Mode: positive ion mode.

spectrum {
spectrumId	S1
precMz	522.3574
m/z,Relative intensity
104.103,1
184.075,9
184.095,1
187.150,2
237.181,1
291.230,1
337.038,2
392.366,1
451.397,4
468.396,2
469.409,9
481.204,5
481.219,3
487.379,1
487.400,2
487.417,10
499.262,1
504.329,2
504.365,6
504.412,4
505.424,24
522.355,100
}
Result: Best ion formula, uncertain: C26H53NO7P+. It comes off at 191 s.

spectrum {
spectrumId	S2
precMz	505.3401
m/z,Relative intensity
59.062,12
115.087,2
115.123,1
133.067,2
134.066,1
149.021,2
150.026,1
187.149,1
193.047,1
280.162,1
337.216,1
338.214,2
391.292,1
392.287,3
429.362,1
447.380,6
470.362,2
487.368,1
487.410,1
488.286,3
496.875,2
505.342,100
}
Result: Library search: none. No formula scored well. Fragments with one fitting formula: 115.123 C6H15N2+, 115.087 C5H11N2O+. It comes off at 228 s.

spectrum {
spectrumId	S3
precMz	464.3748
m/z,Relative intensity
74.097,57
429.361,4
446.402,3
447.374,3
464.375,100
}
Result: Best ion formula, uncertain: C28H50NO4+. A better scan would help confirm this. It comes off at 234 s.
Peak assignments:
  74.097: C4H12N+
  464.375: C28H50NO4+ (precursor)

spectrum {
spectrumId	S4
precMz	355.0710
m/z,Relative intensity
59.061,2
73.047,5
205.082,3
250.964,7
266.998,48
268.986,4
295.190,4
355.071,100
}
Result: Reads as siloxane background ion. It comes off at 236 s.

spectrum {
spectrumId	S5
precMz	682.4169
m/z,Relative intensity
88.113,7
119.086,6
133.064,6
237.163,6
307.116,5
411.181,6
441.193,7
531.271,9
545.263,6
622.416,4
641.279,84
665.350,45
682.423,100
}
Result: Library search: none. No formula scored well. Fragments with one fitting formula: 119.086 C9H11+, 88.113 C5H14N+. It comes off at 261 s.

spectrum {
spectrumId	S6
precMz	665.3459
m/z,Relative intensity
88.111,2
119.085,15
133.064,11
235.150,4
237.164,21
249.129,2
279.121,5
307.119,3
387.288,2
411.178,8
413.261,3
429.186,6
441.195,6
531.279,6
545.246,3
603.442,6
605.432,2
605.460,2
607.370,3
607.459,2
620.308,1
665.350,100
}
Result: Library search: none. No formula scored well. Fragments with one fitting formula: 119.085 C9H11+, 88.111 C5H14N+. It comes off at 263 s.

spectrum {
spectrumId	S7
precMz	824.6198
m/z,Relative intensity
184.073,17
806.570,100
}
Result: Best ion formula, uncertain: C47H87NO8P+. It comes off at 291 s.

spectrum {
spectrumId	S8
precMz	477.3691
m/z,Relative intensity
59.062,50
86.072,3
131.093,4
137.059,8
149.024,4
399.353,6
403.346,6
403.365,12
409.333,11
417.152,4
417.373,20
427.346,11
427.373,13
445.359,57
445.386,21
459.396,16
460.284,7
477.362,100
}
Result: Best ion formula, uncertain: C28H49N2O4+. This ion alone may not settle the call. It comes off at 302 s.

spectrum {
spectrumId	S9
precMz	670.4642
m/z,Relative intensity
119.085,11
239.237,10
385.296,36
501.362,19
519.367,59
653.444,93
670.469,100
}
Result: Best ion formula, uncertain: C40H64NO7+. It comes off at 310 s.
Peak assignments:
  119.085: C9H11+
  239.237: C16H31O+
  385.296: C22H41O5+
  519.367: C31H51O6+
  653.444: C40H61O7+ loss of NH3
  670.469: C40H64NO7+ (precursor)

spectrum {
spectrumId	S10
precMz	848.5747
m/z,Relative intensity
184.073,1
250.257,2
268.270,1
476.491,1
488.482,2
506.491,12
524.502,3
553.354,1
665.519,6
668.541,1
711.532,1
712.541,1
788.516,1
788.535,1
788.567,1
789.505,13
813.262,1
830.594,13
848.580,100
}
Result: Best ion formula, uncertain: C46H84NNaO9P+. Class: Glycerophospholipids. It comes off at 336 s.
Peak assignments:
  524.502: C33H66NO3+
  788.516: C43H76NNaO8P+ loss of C3H8O
  789.505: C43H75NaO9P+ loss of C3H9N
  848.580: C46H84NNaO9P+ (precursor)

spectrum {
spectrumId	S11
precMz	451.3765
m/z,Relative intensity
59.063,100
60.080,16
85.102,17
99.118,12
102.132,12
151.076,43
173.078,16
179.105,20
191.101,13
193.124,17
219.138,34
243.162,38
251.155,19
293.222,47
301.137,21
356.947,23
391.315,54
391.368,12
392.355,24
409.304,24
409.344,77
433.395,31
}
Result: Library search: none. No formula scored well. Fragments with one fitting formula: 99.118 C7H15+, 85.102 C6H13+, 60.080 C3H10N+. It comes off at 337 s.

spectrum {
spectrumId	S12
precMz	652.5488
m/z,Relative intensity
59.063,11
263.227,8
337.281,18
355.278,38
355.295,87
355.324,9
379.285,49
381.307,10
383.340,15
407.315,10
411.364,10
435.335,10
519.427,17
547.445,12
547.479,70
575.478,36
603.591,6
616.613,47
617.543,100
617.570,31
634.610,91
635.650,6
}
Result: Best ion formula, uncertain: C39H74NO6+. A better scan would help confirm this. It comes off at 487 s.

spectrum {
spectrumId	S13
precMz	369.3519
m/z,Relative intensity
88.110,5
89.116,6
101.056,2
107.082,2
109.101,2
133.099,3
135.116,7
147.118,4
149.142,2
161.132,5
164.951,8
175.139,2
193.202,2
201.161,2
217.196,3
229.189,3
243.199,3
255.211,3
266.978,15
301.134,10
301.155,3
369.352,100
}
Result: Best ion formula, uncertain: C27H45+. May be an in-source fragment. It comes off at 493 s.

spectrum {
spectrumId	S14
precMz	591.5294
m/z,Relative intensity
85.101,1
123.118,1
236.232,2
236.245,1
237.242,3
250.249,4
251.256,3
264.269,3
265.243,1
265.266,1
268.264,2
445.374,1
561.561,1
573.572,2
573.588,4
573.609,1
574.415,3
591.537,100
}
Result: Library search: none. No formula scored well. Fragments with one fitting formula: 123.118 C9H15+, 85.101 C6H13+. It comes off at 496 s.

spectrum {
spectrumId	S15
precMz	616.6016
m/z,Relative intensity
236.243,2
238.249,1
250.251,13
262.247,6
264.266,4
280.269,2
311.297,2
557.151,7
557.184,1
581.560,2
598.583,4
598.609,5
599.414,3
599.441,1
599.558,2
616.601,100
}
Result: Best ion formula, uncertain: C41H78NO2+. It comes off at 499 s.

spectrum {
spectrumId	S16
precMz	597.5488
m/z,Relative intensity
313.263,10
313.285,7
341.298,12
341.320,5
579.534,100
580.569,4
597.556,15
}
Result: Reads as inorganic or metal-containing ion. It comes off at 506 s.

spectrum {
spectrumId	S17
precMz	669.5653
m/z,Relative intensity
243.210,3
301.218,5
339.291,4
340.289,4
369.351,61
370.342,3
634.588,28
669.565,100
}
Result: Best ion formula, uncertain: C47H73O2+. It comes off at 537 s.
Possible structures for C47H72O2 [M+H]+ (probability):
  CC(C=CC1=C(C)CCCC1(C)C)=CC=CC(C)=CC(=O)OC1CCC2(C)C(=CCC3C4CC(C(C)CCCC(C)C)CC4(C)CCC32)C1: 30%
  CC(C=CC1=C(C)CCCC1(C)C)=CC=CC(C)=CC(=O)OC1CCC2(C)C(=CCC3C2CCC2(C)C(C(C)CCCC(C)C)CCC32)C1: 19%
  other: 51%
Peak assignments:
  243.210: C18H27+
  301.218: C20H29O2+
  369.351: C27H45+
  669.565: C47H73O2+ (precursor)

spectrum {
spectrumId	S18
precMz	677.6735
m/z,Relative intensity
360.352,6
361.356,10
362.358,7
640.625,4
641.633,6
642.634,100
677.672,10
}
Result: Reads as inorganic or metal-containing ion. It comes off at 557 s.

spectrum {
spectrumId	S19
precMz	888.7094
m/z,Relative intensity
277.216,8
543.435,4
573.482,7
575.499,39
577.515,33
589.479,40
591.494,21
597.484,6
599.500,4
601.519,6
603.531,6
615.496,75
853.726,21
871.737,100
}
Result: Ion formula C57H94NO6+; adduct and structure open. Class: Glycerolipids. It comes off at 571 s.
Peak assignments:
  277.216: C18H29O2+
  575.499: C37H67O4+
  577.515: C37H69O4+
  589.479: C37H65O5+
  591.494: C37H67O5+
  597.484: C39H65O4+
  599.500: C39H67O4+
  601.519: C39H69O4+
  603.531: C39H71O4+
  615.496: C39H67O5+

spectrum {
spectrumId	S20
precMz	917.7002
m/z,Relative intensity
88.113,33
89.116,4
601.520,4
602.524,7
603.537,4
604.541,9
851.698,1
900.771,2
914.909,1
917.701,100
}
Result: Ion formula C57H98KO6+; adduct and structure open. This ion alone may not settle the call. It comes off at 609 s.

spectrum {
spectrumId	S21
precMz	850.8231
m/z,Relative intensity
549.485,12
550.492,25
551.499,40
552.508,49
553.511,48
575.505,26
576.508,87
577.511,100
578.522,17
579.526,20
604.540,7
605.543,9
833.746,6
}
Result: Best ion formula, uncertain: C54H108NO5+. The call may need more than this one scan. It comes off at 625 s.

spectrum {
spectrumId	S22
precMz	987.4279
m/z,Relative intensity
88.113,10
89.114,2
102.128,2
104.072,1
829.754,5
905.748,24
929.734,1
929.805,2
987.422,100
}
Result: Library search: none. No formula scored well. Fragments with one fitting formula: 102.128 C6H16N+, 88.113 C5H14N+. It comes off at 632 s.

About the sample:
Method: positive mode QTOF
Run type: pooled QC
Title: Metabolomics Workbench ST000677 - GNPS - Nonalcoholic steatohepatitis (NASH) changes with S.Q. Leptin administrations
Keywords: Metabolomics Workbench, ST000677, MS analysis
Accession: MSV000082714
